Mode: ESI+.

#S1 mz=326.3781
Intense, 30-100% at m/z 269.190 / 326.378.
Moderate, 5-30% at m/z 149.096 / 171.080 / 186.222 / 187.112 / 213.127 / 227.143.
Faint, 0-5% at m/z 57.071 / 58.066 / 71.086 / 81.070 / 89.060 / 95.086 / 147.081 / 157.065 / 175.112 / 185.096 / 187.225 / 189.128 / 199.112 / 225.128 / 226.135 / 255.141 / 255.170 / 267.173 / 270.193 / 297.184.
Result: Tentative composition C22H48N+. tR 9.9 min.

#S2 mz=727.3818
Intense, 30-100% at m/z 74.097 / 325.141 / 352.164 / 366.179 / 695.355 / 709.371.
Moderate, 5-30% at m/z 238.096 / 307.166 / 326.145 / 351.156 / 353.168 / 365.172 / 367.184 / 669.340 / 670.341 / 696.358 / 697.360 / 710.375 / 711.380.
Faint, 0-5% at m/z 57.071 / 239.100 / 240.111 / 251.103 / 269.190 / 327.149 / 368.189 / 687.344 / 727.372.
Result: Ranked ion formulas (unconfirmed): C39H55N2O11+, score 0.08. Low-mass fragments fit 74.097 C4H12N+. tR 9.9 min.

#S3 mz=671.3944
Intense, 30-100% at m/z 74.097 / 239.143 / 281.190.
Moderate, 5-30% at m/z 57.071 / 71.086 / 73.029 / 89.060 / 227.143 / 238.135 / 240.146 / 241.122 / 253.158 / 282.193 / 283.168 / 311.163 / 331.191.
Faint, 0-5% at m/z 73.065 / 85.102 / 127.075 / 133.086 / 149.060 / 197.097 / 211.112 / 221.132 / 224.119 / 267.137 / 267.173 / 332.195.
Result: Low-mass fragments fit 89.060 C4H9O2+, 74.097 C4H12N+, 73.029 C3H5O2+, 71.086 C5H11+. Commonly read as 89.060 (polyethylene glycol unit), though other structures fit. tR 9.9 min.

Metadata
Source given for the study: environmental samples
MS platform: Q Exactive HF
Preparation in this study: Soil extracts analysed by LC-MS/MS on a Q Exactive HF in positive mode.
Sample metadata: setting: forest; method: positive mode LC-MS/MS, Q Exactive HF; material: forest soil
Dataset: Tuebingen Forest Soil Meta-Metabolome
MassIVE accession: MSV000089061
